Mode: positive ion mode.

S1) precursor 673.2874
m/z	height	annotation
70.065	64	C4H8N+
86.096	47	C5H12N+
163.060	50	C6H11O5+
180.102	45	C10H14NO2+
204.063	41	C9H11NNaO3+
205.071	77
285.159	58
329.147	65
343.165	331
344.173	999	C20H23N3NaO+
345.176	195
361.116	143
469.257	48
501.186	69
548.207	44
641.259	71	C33H38N4NaO8+
673.287	195	C34H42N4NaO9+ precursor
Interpretation: Ion formula probably C34H42N4NaO9+. A better scan would help confirm this. Retention time: 2.9 min.

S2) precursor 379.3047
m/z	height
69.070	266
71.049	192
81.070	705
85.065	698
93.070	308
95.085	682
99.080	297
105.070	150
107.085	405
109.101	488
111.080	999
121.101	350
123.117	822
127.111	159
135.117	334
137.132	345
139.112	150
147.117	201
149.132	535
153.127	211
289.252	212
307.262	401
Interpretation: Fragments with one fitting formula: 149.132 C11H17+, 147.117 C11H15+, 137.132 C10H17+, 135.117 C10H15+, 123.117 C9H15+, 109.101 C8H13+, 107.085 C8H11+, 105.070 C8H9+, 95.085 C7H11+, 93.070 C7H9+, 85.065 C5H9O+, 81.070 C6H9+, 71.049 C4H7O+, 69.070 C5H9+. No formula scored well. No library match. Retention time: 2.9 min.

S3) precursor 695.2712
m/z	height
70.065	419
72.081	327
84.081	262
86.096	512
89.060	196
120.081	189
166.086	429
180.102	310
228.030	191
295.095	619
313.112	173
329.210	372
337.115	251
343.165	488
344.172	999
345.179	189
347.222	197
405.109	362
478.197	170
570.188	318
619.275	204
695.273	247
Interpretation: Fragments with one fitting formula: 120.081 C8H10N+, 89.060 C4H9O2+, 86.096 C5H12N+, 84.081 C5H10N+, 72.081 C4H10N+, 70.065 C4H8N+. No formula scored well. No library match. Retention time: 2.9 min.

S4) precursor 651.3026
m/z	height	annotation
86.097	106	C5H12N+
124.076	106	C7H10NO+
140.071	367	C7H10NO2+
166.086	660	C9H12NO2+
174.055	195	C10H8NO2+
204.066	97	C11H10NO3+
297.123	230	C17H17N2O3+
307.165	116	C16H23N2O4+
309.122	159	C18H17N2O3+
310.130	132	C15H20NO6+
313.117	235	C17H17N2O4+
337.118	999	C19H17N2O4+
338.124	452
339.133	517	C19H19N2O4+
369.144	150	C20H21N2O5+
371.160	209	C20H23N2O5+
385.140	132	C20H21N2O6+
478.197	471	C26H28N3O6+
479.201	160
510.222	134	C27H32N3O7+
619.276	252	C33H39N4O8+
620.281	99
Interpretation: Ion C34H43N4O9+, likely [M+H]+ of C34H42N4O9; structure open. Retention time: 2.9 min.

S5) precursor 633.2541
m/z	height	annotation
70.065	612	C4H8N+
72.081	456	C4H10N+
84.081	319	C5H10N+
86.096	798	C5H12N+
89.060	283
110.071	192	C5H8N3+
120.081	298	C8H10N+
148.004	999
180.102	508	C10H14NO2+
303.133	176	C16H19N2O4+
303.170	174	C17H23N2O3+
414.145	166	C24H20N3O4+
456.154	424	C26H22N3O5+
474.167	949	C26H24N3O6+
475.170	211
518.256	311	C31H36NO6+
534.221	245	C29H32N3O7+
536.265	166
552.231	201	C29H34N3O8+
597.235	206	C33H33N4O7+
615.244	551	C33H35N4O8+
616.248	197
Interpretation: Ion C33H37N4O9+, likely [M+H]+ of C33H36N4O9; structure open. A better scan would help confirm this. Retention time: 2.9 min.

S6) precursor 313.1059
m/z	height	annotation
107.049	44	C7H7O+
120.081	64
207.080	48	C15H11O+
221.096	232	C16H13O+
222.099	44
225.091	132	C15H13O2+
249.091	377	C17H13O2+
250.094	79
253.086	48	C16H13O3+
267.101	686	C17H15O3+
268.104	141
277.085	105	C18H13O3+
295.096	999	C18H15O4+
296.099	220
Interpretation: Ion C18H17O5+, likely [M+H]+ of C18H16O5; structure open. Retention time: 2.9 min.

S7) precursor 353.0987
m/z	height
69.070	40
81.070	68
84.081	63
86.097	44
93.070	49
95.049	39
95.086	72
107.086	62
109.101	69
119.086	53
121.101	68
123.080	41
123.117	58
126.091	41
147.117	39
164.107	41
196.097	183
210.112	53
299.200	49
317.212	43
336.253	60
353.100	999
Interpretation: Fragments with one fitting formula: 147.117 C11H15+, 126.091 C7H12NO+, 123.117 C9H15+, 123.080 C8H11O+, 119.086 C9H11+, 109.101 C8H13+, 107.086 C8H11+, 95.086 C7H11+, 95.049 C6H7O+, 93.070 C7H9+, 86.097 C5H12N+, 84.081 C5H10N+, 81.070 C6H9+, 69.070 C5H9+. Formula candidates: C16H21N2O3S2+ 0.18. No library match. Retention time: 2.9 min.

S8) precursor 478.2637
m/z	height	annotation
70.065	137	C4H8N+
72.081	217	C4H10N+
84.081	148	C5H10N+
86.097	288	C5H12N+
89.060	197
107.085	137	C8H11+
119.086	175	C9H11+
120.081	155	C8H10N+
123.081	150	C8H11O+
126.022	999	C2H8NO3S+
133.101	232
159.117	136	C12H15+
180.102	265	C10H14NO2+
208.064	219	C7H14NO4S+
211.148	169	C16H19+
225.164	144	C17H21+
229.158	228	C16H21O+
243.174	295	C17H23O+
335.237	350	C24H31O+
353.248	615	C24H33O2+
354.250	170
478.259	441	C26H40NO5S+ precursor
Interpretation: Ion C26H40NO5S+, likely [M+H-2H2O]+ of C26H43NO7S; structure open. Likely class: Steroids and steroid derivatives. Retention time: 2.9 min.
Structure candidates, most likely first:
  CC(CCC(=O)NCCS(=O)(=O)O)C1CCC2C3C=CC4CC(=O)CCC4(C)C3CC(O)C12C as [M+H-H2O]+ (in silico): 0.07
  CC(CCC(=O)NCCS(=O)(=O)O)C1CCC2=C3CCC4CC(=O)CCC4(C)C3C=CC21C as [M+H]+ (in silico): 0.04
  not listed: 0.89

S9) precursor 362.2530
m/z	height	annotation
67.055	188	C5H7+
69.070	158	C5H9+
79.054	201	C6H7+
81.070	410	C6H9+
87.044	999	C4H7O2+
93.070	235	C7H9+
95.086	238	C7H11+
97.065	230	C6H9O+
105.070	149	C8H9+
107.086	329	C8H11+
109.101	242	C8H13+
119.085	213	C9H11+
121.101	278
123.080	178	C8H11O+
125.096	214	C8H13O+
131.085	154	C10H11+
137.096	396	C9H13O+
147.117	172	C11H15+
173.118	240	C9H17O3+
273.185	414	C18H25O2+
291.195	704	C18H27O3+
309.205	387	C18H29O4+
Interpretation: [M+NH4]+ of C18H32O6; a weak lead is delta14-9-PhytoF, CCC(O)C=CC(O)C1CC(O)C(CCCCCCCC(=O)O)O1 or something close to it. Retention time: 2.9 min.
Structure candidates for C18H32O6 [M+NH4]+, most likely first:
  delta14-10-PhytoF, CCC(O)C=CC1OC(C(O)CCCCCCCC(=O)O)CC1O: 0.13
  delta14-9-PhytoF, CCC(O)C=CC(O)C1CC(O)C(CCCCCCCC(=O)O)O1: 0.09
  delta10-13-PhytoF, CCC1OC(C(O)C=CC(O)CCCCCCCC(=O)O)CC1O: 0.04
  FA 18:2+4O, CCC(O)C1CC(O)C(C=CC(O)CCCCCCCC(=O)O)O1: 0.04
  not listed: 0.70

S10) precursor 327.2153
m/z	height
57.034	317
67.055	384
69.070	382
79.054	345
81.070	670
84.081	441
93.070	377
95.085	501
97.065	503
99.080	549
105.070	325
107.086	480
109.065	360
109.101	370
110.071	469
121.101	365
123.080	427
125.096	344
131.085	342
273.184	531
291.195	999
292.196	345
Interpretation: Losses from the precursor: 2 H2O to 291.195, 3 H2O to 273.184. Fragments with one fitting formula: 131.085 C10H11+, 109.101 C8H13+, 107.086 C8H11+, 105.070 C8H9+, 97.065 C6H9O+, 95.085 C7H11+, 93.070 C7H9+, 84.081 C5H10N+, 81.070 C6H9+, 79.054 C6H7+, 69.070 C5H9+, 67.055 C5H7+, 57.034 C3H5O+. No formula scored well. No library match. Retention time: 2.9 min.

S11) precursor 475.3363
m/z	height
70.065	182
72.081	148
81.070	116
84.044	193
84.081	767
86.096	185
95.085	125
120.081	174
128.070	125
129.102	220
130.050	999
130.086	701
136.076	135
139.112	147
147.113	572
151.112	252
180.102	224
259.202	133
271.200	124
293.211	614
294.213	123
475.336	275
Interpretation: Fragments with one fitting formula: 147.113 C6H15N2O2+, 130.050 C5H8NO3+, 120.081 C8H10N+, 95.085 C7H11+, 86.096 C5H12N+, 84.081 C5H10N+, 84.044 C4H6NO+, 81.070 C6H9+, 72.081 C4H10N+, 70.065 C4H8N+. No formula scored well. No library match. Retention time: 2.9 min.

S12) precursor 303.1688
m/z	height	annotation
81.070	45	C6H9+
95.049	81	C6H7O+
95.086	45	C7H11+
124.076	238	C7H10NO+
180.102	999	C10H14NO2+
181.105	118
303.169	70	C17H23N2O3+ precursor
Interpretation: Ion formula probably C17H23N2O3+. Possibly formed in the source. Retention time: 2.9 min.

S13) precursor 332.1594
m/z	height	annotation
67.055	87	C5H7+
69.070	71	C5H9+
81.070	174	C6H9+
83.086	77	C6H11+
93.070	111	C7H9+
95.085	147	C7H11+
107.085	94	C8H11+
109.101	99	C8H13+
121.101	132
131.049	125	C9H7O+
133.101	65
135.117	117	C10H15+
147.117	67	C11H15+
180.102	88	C10H14NO2+
209.105	243	C11H15NO3+•
210.112	147	C11H16NO3+
255.112	99	C15H15N2O2+
277.216	149
296.258	159
314.148	93	C17H20N3O3+
314.268	163
332.160	999	C17H22N3O4+ precursor
Interpretation: Ion formula probably C17H22N3O4+. A better scan would help confirm this. Retention time: 2.9 min.
Structure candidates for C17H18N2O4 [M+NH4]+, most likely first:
  DMCM, CCc1c(C(=O)OC)ncc2[nH]c3cc(OC)c(OC)cc3c12: 0.29
  not listed: 0.71

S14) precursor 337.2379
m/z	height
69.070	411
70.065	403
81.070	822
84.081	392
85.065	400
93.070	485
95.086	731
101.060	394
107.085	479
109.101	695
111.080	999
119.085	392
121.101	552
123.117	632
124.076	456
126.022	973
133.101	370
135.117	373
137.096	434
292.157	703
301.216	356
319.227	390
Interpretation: Losses from the precursor: H2O to 319.227. Fragments with one fitting formula: 135.117 C10H15+, 124.076 C7H10NO+, 123.117 C9H15+, 119.085 C9H11+, 109.101 C8H13+, 107.085 C8H11+, 95.086 C7H11+, 93.070 C7H9+, 85.065 C5H9O+, 84.081 C5H10N+, 81.070 C6H9+, 70.065 C4H8N+, 69.070 C5H9+. No formula scored well. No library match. Retention time: 2.9 min.

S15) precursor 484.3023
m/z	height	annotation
67.055	47	C5H7+
69.070	45	C5H9+
70.065	90	C4H8N+
72.081	50	C4H10N+
81.070	52	C6H9+
84.081	132	C5H10N+
86.097	104	C5H12N+
93.070	43	C7H9+
95.060	67	C5H7N2+
95.085	50	C7H11+
107.085	64	C8H11+
109.101	67	C8H13+
110.071	511	C5H8N3+
116.071	57	C5H10NO2+
120.081	54	C8H10N+
121.101	47
140.068	112
156.077	371	C6H10N3O2+
180.102	66	C10H14NO2+
438.296	149	C23H40N3O5+
466.288	56	C24H40N3O6+
484.301	999	C24H42N3O7+ precursor
Interpretation: Ion C24H42N3O7+, likely [M+H]+ of C24H41N3O7; structure open. Likely class: Carboxylic acids and derivatives. A better scan would help confirm this. Retention time: 3.0 min.

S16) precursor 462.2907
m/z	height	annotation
56.050	100	C3H6N+
97.101	40	C7H13+
102.055	63	C4H8NO2+
104.053	406	C4H10NS+
125.096	73	C8H13O+
133.032	429	C5H9O2S+
150.058	999	C5H12NO2S+
151.062	46
180.102	232	C10H14NO2+
189.112	42	C9H17O4+
Interpretation: Ion formula probably C23H44NO6S+. Retention time: 3.0 min.

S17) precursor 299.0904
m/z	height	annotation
107.049	999	C7H7O+
108.052	67
130.065	132
193.049	49	C10H9O4+
239.070	127	C15H11O3+
253.086	206	C16H13O3+
254.089	41
281.080	109	C17H13O4+
Interpretation: Ion C17H15O5+, likely [M+H]+ of C17H14O5; structure open. Retention time: 3.0 min.
Structure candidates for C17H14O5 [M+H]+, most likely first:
  O=C1C=C(c2ccc(O)cc2O)C(Cc2ccc(O)cc2)O1: 0.50
  Eutypoid D, O=C1OCC(Cc2ccc(O)cc2)=C1c1cc(O)cc(O)c1: 0.04
  O=C(O)C=C1c2ccc(O)cc2OC1Cc1ccc(O)cc1: 0.04
  not listed: 0.42

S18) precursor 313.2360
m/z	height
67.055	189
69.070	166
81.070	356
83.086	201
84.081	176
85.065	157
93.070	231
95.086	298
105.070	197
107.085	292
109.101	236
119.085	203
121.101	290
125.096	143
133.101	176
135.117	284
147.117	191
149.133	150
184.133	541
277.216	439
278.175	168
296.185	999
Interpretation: Losses from the precursor: 2 H2O to 277.216. Fragments with one fitting formula: 149.133 C11H17+, 135.117 C10H15+, 109.101 C8H13+, 107.085 C8H11+, 105.070 C8H9+, 95.086 C7H11+, 93.070 C7H9+, 85.065 C5H9O+, 84.081 C5H10N+, 83.086 C6H11+, 81.070 C6H9+, 69.070 C5H9+, 67.055 C5H7+. No formula scored well. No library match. Retention time: 3.0 min.

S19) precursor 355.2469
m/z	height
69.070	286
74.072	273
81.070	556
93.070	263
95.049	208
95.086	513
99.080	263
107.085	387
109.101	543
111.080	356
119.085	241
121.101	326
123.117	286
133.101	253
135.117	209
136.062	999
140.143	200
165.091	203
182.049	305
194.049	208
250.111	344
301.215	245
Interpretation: Losses from the precursor: 3 H2O to 301.215. Fragments with one fitting formula: 140.143 C9H18N+, 135.117 C10H15+, 123.117 C9H15+, 119.085 C9H11+, 109.101 C8H13+, 107.085 C8H11+, 95.086 C7H11+, 93.070 C7H9+, 81.070 C6H9+, 74.072 C2H8N3+, 69.070 C5H9+. No formula scored well. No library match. Retention time: 3.0 min.

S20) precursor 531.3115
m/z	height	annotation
86.097	230	C5H12N+
89.060	387
110.071	341
126.022	542	C2H8NO3S+
133.086	187
156.077	247
180.102	138	C10H14NO2+
208.064	275	C7H14NO4S+
209.134	128
227.143	280	C16H19O+
235.148	177
253.159	166
317.226	225
335.237	944
336.240	231
353.248	172
450.296	151	C26H42O6+•
460.252	661	C26H38NO4S+
461.255	148
478.262	999	C26H40NO5S+
479.265	278
514.282	141	C26H44NO7S+
Interpretation: [M+NH4]+ of C26H43NO7S; a weak lead is 7-oxo-taurodeoxycholate, CC(CCC(=O)NCCS(=O)(=O)O)C1CCC2C3C(=O)CC4CC(O)CCC4(C)C3CC(O)C12C or something close to it. Likely class: Steroids and steroid derivatives. Retention time: 3.0 min.
Structure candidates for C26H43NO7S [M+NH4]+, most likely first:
  7-oxo-taurodeoxycholate, CC(CCC(=O)NCCS(=O)(=O)O)C1CCC2C3C(=O)CC4CC(O)CCC4(C)C3CC(O)C12C: 0.39
  not listed: 0.61

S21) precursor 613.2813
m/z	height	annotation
126.022	406	C2H8NO3S+
159.117	58	C12H15+
199.148	76	C15H19+
208.064	146	C7H14NO4S+
209.133	151
213.164	80	C16H21+
227.143	156	C16H19O+
227.179	66	C17H23+
241.195	57	C18H25+
319.242	214
320.245	72
337.252	473
338.256	130
462.267	999	C22H40NO9+
463.270	327
480.278	293	C22H42NO10+
481.281	101
498.288	161
499.292	53
516.299	63	C26H46NO7S+
Interpretation: [M+NH4]+ of C26H45NO10S2; a weak lead is 3-Sulfocholyltaurine, CC(CCC(=O)NCCS(=O)(=O)O)C1CCC2C3C(O)CC4CC(OS(=O)(=O)O)CCC4(C)C3CC(O)C12C or something close to it. Likely class: Steroids and steroid derivatives. Retention time: 3.0 min.
Structure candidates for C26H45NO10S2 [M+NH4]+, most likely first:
  3-Sulfocholyltaurine, CC(CCC(=O)NCCS(=O)(=O)O)C1CCC2C3C(O)CC4CC(OS(=O)(=O)O)CCC4(C)C3CC(O)C12C: 0.28
  CC(CCC(=O)NCCS(=O)(=O)O)C1CCC2C3C(OS(=O)(=O)O)CC4CC(O)CCC4(C)C3CC(O)C12C: 0.14
  CC(CCC(=O)NCCS(=O)(=O)O)C1CCC2C3C(O)CC4CC(O)CCC4(C)C3CC(OS(=O)(=O)O)C12C (in silico): 0.03
  not listed: 0.55

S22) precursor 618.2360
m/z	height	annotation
148.004	999	C2H7NNaO3S+
359.235	43
395.256	270
396.259	72
484.249	155
485.252	58
502.259	186
503.262	58
520.270	229	C26H43NNaO6S+
521.273	72
538.280	46	C26H45NNaO7S+
Interpretation: [M+Na]+ of C26H45NO10S2; a weak lead is 3-Sulfocholyltaurine, CC(CCC(=O)NCCS(=O)(=O)O)C1CCC2C3C(O)CC4CC(OS(=O)(=O)O)CCC4(C)C3CC(O)C12C or something close to it. Likely class: Steroids and steroid derivatives. Retention time: 3.0 min.
Structure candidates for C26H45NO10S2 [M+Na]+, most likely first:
  3-Sulfocholyltaurine, CC(CCC(=O)NCCS(=O)(=O)O)C1CCC2C3C(O)CC4CC(OS(=O)(=O)O)CCC4(C)C3CC(O)C12C: 0.14
  CC(CCC(=O)NCCS(=O)(=O)O)C1CCC2C3C(OS(=O)(=O)O)CC4CC(O)CCC4(C)C3CC(O)C12C: 0.09
  CC(CCC(=O)NCCS(=O)(=O)O)C1CCC2C3C(OS(=O)(=O)O)C(O)C4CC(O)CCC4(C)C3CCC12C: 0.07
  not listed: 0.70

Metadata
Sample origin: Mus musculus
Instrument: Q Exactive
Preparation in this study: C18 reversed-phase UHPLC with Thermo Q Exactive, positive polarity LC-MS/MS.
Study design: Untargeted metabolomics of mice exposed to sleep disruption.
Treatment: sleep disruption (group not specified)
Method: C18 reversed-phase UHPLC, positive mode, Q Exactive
Strain: C57BL/6N
Study: ONR MouseStudy
Accession: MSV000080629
